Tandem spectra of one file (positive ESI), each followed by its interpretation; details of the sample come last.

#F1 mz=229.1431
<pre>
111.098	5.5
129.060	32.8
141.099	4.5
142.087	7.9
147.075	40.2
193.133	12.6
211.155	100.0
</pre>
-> Best ion formula, uncertain: C12H21O4+. A better scan would help confirm this. Some main peaks are unassigned, so the spectrum may be mixed. Observed at 360 s.

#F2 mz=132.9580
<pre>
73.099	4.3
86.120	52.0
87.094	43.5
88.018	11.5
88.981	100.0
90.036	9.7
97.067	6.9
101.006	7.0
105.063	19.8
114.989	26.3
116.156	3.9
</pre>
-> Reads as inorganic or metal-containing ion. A better scan would help confirm this. Observed at 361 s.

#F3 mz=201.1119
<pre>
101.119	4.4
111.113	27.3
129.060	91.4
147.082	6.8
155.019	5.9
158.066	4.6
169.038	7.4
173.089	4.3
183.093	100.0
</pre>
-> Best ion formula, uncertain: C10H17O4+. A better scan would help confirm this. Some main peaks are unassigned, so the spectrum may be mixed. Observed at 362 s.

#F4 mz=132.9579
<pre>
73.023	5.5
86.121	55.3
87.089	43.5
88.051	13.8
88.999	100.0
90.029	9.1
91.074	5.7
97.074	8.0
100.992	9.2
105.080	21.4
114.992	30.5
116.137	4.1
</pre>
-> Reads as inorganic or metal-containing ion. A better scan would help confirm this. Observed at 360 s.

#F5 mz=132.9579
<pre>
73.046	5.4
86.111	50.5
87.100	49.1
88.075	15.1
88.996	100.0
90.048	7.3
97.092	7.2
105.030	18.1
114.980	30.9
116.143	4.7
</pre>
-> Reads as inorganic or metal-containing ion. A better scan would help confirm this. Observed at 358 s.

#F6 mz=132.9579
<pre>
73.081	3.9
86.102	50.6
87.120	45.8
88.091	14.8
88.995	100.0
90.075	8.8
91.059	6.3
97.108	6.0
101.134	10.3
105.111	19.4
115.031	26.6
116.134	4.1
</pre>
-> Reads as inorganic or metal-containing ion. A better scan would help confirm this. Observed at 362 s.

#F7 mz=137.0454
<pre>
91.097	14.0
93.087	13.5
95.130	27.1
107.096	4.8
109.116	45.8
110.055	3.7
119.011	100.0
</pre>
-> [M+H]+ of C5H4N4O; best candidate, uncertain: Allopurinol, Oc1ncnc2n[nH]cc12. Some main peaks are unassigned, so the spectrum may be mixed. Observed at 357 s.

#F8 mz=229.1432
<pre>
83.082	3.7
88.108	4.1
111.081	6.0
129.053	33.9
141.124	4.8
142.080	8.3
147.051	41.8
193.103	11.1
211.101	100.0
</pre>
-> Best ion formula, uncertain: C12H21O4+. A better scan would help confirm this. Some main peaks are unassigned, so the spectrum may be mixed. Observed at 361 s.

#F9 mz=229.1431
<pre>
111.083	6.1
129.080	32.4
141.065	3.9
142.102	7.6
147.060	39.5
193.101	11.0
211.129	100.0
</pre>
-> Best ion formula, uncertain: C12H21O4+. A better scan would help confirm this. Observed at 363 s.

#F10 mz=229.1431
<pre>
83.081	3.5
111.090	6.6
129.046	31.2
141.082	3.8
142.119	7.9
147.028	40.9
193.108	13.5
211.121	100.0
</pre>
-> Best ion formula, uncertain: C12H21O4+. A better scan would help confirm this. Some main peaks are unassigned, so the spectrum may be mixed. Observed at 359 s.

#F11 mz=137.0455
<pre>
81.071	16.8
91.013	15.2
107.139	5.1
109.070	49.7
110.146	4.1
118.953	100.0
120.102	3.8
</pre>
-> Best ion formula, uncertain: C5H5N4O+. This spectrum alone may not be enough to confirm it. Some main peaks are unassigned, so the spectrum may be mixed. Observed at 360 s.

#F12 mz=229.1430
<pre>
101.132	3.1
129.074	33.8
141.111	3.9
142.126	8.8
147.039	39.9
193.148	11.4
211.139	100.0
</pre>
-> Best ion formula, uncertain: C12H21O4+. A better scan would help confirm this. Some main peaks are unassigned, so the spectrum may be mixed. Observed at 357 s.

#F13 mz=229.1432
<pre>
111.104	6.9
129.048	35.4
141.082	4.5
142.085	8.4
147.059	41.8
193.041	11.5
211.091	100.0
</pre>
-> Best ion formula, uncertain: C12H21O4+. A better scan would help confirm this. Some main peaks are unassigned, so the spectrum may be mixed. Observed at 362 s.

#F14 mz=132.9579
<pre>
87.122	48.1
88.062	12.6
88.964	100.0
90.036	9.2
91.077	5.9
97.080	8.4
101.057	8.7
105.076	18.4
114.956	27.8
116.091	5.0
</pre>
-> Reads as inorganic or metal-containing ion. A better scan would help confirm this. Observed at 357 s.

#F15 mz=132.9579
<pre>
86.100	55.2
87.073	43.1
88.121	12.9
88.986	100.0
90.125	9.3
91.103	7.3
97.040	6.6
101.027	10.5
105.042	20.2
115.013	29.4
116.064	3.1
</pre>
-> Reads as inorganic or metal-containing ion. A better scan would help confirm this. Observed at 359 s.

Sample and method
Sample origin: Homo sapiens
Mass spectrometer: LTQ Orbitrap Velos (Thermo Scientific)
Material: maternal plasma
Data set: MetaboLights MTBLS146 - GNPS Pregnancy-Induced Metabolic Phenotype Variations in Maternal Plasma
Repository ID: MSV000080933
